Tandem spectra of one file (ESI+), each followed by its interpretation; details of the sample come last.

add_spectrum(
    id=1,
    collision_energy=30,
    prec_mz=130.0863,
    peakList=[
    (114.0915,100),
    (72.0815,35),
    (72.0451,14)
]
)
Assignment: Ion C6H12NO2+, likely [M+H]+ of C6H11NO2; structure open. The spectrum may be mixed. RT = 843 s

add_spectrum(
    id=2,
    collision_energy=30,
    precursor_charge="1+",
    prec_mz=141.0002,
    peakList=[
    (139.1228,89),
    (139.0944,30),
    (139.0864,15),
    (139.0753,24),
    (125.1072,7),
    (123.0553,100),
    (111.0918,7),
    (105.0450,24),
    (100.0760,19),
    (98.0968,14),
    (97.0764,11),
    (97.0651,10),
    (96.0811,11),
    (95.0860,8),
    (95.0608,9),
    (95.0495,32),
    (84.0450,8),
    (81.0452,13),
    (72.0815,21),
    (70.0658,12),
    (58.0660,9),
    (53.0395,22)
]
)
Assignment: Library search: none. No formula scored well. Low-mass fragments fit 53.0395 C4H5+. The spectrum may be mixed. RT = 839 s

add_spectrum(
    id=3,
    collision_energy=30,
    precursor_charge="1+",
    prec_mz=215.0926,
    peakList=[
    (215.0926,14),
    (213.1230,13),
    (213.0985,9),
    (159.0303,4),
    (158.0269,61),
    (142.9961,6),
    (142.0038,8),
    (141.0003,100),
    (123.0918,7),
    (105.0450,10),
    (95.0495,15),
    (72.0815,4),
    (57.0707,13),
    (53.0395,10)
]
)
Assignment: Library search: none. No formula scored well. Neutral losses: C6H10O5 to 53.0395. Low-mass fragments fit 123.0918 C7H11N2+, 105.0450 C6H5N2+, 95.0495 C6H7O+, 57.0707 C4H9+, 53.0395 C4H5+. RT = 847 s

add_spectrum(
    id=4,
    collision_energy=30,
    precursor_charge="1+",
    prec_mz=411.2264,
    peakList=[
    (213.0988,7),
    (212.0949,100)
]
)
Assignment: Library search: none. Tentative formulas, best first: C24H31N2O4+, score 0.15. RT = 844 s

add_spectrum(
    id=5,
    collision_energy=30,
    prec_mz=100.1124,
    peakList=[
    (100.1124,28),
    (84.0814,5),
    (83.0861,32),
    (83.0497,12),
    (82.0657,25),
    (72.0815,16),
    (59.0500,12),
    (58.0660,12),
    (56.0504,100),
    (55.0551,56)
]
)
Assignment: Ion C6H14N+, likely [M+H]+ of C6H13N; structure open. (p = 0.87) The spectrum may be mixed. RT = 840 s.
Peaks: 100.1124 precursor; 84.0814 C5H10N+ loss of CH4; 83.0861 C6H11+ loss of NH3; 72.0815 C4H10N+ loss of C2H4; 58.0660 C3H8N+ loss of C3H6; 56.0504 C3H6N+ loss of C3H8; 55.0551 C4H7+ loss of C2H7N
Structure candidates for C6H13N [M+H]+, most likely first: Hexamethyleneimine, C1CCCNCC1: 7%; 4-Methylpiperidine, CC1CCNCC1: 4%; not listed: 89%

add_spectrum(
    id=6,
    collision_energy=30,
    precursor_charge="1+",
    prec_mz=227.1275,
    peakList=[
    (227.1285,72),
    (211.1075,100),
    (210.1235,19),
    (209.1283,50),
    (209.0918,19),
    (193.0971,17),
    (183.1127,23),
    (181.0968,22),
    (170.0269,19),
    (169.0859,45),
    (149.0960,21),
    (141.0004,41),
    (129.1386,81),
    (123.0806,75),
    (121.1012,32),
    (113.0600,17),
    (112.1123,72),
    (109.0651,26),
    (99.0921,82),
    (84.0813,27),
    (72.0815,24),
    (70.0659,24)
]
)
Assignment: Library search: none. No formula scored well. Low-mass fragments fit 121.1012 C9H13+, 99.0921 C5H11N2+, 84.0813 C5H10N+, 72.0815 C4H10N+, 70.0659 C4H8N+. Possible markers: 84.0813 (lysine or pipecolate immonium), 70.0659 (proline immonium). RT = 846 s

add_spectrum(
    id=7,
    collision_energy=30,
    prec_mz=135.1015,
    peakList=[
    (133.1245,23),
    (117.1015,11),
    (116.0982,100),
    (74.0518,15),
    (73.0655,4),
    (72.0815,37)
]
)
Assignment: Ion C6H15O3+, likely [M+H]+ of C6H14O3; structure open. Much of the strong signal is not assigned to this ion. RT = 838 s

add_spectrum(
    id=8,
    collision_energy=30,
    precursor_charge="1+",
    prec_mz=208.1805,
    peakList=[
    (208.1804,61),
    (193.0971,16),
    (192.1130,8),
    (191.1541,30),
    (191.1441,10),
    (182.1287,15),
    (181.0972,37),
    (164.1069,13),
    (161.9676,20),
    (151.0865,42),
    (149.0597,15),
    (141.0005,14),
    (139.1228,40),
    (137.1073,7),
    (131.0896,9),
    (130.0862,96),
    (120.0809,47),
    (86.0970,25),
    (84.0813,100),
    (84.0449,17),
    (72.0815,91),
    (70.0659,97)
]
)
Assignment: Ion formula probably C12H22N3+. The call may need more than this one scan. (p = 0.81). RT = 843 s.
Peaks: 208.1804 precursor; 191.1541 C12H19N2+ loss of NH3; 139.1228 C8H15N2+ loss of C4H7N; 137.1073 C8H13N2+ loss of C4H9N; 120.0809 C8H10N+ loss of C4H12N2; 86.0970 C5H12N+; 84.0813 C5H10N+; 72.0815 C4H10N+; 70.0659 C4H8N+

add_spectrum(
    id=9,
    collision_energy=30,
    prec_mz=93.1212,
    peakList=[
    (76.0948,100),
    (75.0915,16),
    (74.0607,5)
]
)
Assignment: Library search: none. No formula scored well. Neutral losses: NH3 to 76.0948. RT = 843 s

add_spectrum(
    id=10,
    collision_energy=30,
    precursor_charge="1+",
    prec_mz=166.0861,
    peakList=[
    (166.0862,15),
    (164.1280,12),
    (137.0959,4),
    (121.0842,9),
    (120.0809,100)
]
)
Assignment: Likely Phenylalanine, NC(Cc1ccccc1)C(=O)O (C9H11NO2, [M+H]+). (p = 0.90). RT = 849 s.
Peaks: 166.0862 precursor; 120.0809 C8H10N+ phenylalanine immonium
Structure candidates for C9H11NO2 [M+H]+, most likely first: Phenylalanine, NC(Cc1ccccc1)C(=O)O: 90%; not listed: 10%

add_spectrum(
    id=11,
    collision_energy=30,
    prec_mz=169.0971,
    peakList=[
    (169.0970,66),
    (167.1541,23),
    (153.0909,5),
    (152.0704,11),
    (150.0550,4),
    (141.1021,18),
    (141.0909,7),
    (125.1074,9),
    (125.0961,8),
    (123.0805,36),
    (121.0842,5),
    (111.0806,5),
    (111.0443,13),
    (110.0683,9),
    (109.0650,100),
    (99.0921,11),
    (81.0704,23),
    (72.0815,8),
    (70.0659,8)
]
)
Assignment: Ion C8H13N2O2+, likely [M+H]+ of C8H12N2O2; structure open. (p = 0.78) The spectrum may be mixed. RT = 848 s.
Peaks: 169.0970 precursor; 152.0704 C8H10NO2+ loss of NH3; 141.1021 C7H13N2O+ loss of CO; 125.1074 C7H13N2+ loss of CO2; 111.0806 C7H11O+ loss of CH2N2O; 111.0443 C6H7O2+ loss of C2H6N2; 109.0650 C7H9O+ loss of CH4N2O; 99.0921 C5H11N2+ loss of C3H2O2; 81.0704 C6H9+ loss of C2H4N2O2; 72.0815 C4H10N+ loss of C4H3NO2; 70.0659 C4H8N+ loss of C4H5NO2

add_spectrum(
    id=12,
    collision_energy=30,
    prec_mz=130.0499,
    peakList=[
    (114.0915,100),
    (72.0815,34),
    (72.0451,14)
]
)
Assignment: Ion formula probably C5H8NO3+. This scan alone may not settle the call. Much of the strong signal is not assigned to this ion. RT = 839 s

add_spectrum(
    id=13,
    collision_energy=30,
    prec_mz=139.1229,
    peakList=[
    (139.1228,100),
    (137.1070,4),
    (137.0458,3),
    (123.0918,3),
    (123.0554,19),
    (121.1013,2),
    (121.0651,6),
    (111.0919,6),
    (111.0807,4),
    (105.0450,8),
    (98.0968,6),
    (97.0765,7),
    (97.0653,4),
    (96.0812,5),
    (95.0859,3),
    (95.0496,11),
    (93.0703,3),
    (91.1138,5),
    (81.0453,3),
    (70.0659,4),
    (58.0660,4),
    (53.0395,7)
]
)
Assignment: Ion formula probably C8H15N2+. RT = 842 s

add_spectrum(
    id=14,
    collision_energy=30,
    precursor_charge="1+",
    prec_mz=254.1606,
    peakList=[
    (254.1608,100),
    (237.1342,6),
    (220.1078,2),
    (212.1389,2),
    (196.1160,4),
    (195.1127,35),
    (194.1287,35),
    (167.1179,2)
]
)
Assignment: [M+H]+ of C11H19N5O2; a weak lead is Verpacamide A, NC(N)=NCCCC1NC(=O)C2CCCN2C1=O or something close to it. Likely class: Carboxylic acids and derivatives. (p = 0.59). RT = 845 s.
Peaks: 254.1608 precursor; 237.1342 C11H17N4O2+ loss of NH3; 212.1389 C10H18N3O2+ loss of CH2N2; 195.1127 C10H15N2O2+ loss of CH5N3; 194.1287 C10H16N3O+ loss of CH4N2O; 167.1179 C9H15N2O+ loss of C2H5N3O
Structure candidates for C11H19N5O2 [M+H]+, most likely first: Verpacamide A, NC(N)=NCCCC1NC(=O)C2CCCN2C1=O: 59%; not listed: 41%

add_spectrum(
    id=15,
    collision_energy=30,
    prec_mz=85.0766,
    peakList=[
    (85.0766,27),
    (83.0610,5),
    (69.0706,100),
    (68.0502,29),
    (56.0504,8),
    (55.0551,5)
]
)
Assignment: Ion formula probably C4H9N2+. Much of the strong signal is not assigned to this ion. RT = 835 s

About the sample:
Sample origin: Mus musculus gut microbiota
MS platform: Thermo Q Exactive Orbitrap
Study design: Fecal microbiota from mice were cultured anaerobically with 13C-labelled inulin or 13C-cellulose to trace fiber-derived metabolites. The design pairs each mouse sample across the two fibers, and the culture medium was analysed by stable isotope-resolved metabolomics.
Time: 24 h
Treatment: 13C-cellulose
Material: culture medium of fecal microbiota
Method: HILIC positive mode
Dose: 4 g/L
Project: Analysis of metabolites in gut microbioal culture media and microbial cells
